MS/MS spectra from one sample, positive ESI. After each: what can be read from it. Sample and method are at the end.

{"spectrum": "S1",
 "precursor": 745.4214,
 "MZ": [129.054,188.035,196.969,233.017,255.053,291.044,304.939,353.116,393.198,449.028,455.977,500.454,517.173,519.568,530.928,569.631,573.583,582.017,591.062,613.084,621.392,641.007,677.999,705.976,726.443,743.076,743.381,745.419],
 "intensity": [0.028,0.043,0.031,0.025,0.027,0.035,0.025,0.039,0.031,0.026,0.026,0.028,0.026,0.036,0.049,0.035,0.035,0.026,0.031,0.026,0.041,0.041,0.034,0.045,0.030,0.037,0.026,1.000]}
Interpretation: Ion formula probably C32H66NaO17+. A better scan would help confirm this. It comes off at 180 s.

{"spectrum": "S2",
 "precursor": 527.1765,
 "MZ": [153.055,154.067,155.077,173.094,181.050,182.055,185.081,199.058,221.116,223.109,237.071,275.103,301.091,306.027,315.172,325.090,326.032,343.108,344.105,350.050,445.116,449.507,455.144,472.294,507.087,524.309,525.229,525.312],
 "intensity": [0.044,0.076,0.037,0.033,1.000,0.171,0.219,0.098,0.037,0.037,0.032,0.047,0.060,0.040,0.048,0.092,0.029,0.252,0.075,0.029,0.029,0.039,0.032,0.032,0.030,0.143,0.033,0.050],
 "label": ["","","","","C9H9O4+","","C9H13O4+","","","","","","C13H17O8+","","","C15H17O8+","","","","","","","","","","","",""]}
Interpretation: C24H31O13+; most likely C24H30O13 as [M+H]+. No structure assigned. Likely class: Tannins. It comes off at 186 s.
Ranked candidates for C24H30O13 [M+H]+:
- COc1cc(C(=O)OCC2OC(Oc3cc(OC)c(OC)c(OC)c3)C(O)C(O)C2O)cc(OC)c1O 0.20
- COc1cc(OC)c(OC2OC(COC(=O)c3cc(OC)c(O)c(OC)c3)C(O)C(O)C2O)c(OC)c1 (in silico) 0.03
- something else 0.77

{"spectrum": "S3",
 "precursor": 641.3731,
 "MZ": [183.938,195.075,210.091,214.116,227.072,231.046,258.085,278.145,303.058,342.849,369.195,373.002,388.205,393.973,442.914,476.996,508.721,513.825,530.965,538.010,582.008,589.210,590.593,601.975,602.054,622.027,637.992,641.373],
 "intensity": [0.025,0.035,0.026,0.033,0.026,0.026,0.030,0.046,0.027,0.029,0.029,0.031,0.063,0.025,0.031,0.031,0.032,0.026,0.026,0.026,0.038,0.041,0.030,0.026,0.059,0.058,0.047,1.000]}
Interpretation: Ion formula probably C28H58NaO14+. Another ion of the same compound would help confirm this. It comes off at 188 s.

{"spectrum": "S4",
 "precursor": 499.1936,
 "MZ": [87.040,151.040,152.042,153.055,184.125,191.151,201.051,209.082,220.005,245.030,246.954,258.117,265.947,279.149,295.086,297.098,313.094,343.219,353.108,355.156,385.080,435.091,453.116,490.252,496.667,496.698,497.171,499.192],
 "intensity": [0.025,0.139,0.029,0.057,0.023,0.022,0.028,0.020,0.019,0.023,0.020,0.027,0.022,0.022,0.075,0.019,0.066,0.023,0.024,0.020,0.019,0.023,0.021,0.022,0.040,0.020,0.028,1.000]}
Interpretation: Ion formula probably C25H32NaO9+. A better scan would help confirm this. It comes off at 190 s.

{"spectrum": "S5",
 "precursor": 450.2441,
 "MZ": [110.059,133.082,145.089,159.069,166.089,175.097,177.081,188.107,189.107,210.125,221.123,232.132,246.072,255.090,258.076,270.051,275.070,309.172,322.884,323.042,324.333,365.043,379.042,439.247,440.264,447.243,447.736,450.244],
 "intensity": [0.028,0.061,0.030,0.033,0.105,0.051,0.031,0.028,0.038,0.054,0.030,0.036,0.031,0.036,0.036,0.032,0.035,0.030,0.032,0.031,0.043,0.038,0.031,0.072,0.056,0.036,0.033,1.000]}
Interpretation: Ion formula probably C22H37NNaO7+. Another ion of the same compound would help confirm this. It comes off at 191 s.

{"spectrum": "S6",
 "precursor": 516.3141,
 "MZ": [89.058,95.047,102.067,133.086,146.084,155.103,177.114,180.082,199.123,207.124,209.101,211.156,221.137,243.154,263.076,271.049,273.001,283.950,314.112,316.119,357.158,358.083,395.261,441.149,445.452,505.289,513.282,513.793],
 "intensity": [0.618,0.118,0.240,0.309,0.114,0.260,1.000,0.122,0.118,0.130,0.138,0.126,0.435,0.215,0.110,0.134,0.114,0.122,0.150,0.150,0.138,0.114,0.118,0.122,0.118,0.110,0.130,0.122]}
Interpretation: Ion formula probably C26H46NO9+. A better scan would help confirm this. It comes off at 200 s.

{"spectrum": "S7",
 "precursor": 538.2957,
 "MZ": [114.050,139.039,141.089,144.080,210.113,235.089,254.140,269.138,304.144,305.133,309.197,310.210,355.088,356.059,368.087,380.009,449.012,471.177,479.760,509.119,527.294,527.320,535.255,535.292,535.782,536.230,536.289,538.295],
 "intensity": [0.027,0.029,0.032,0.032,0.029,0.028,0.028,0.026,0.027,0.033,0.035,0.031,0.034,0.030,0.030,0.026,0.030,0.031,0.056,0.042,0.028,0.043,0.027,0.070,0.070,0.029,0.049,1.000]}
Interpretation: Ion formula probably C26H45NNaO9+. Another ion of the same compound would help confirm this. It comes off at 201 s.

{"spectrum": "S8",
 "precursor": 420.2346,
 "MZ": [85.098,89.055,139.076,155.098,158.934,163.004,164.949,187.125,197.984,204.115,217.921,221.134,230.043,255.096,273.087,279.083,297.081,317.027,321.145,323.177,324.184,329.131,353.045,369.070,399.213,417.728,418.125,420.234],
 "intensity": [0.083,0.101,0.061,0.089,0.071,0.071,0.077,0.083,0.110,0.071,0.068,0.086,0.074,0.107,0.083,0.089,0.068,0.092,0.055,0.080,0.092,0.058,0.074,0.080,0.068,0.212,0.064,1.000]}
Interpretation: Ion formula probably C21H35NNaO6+. Another ion of the same compound would help confirm this. It comes off at 201 s.
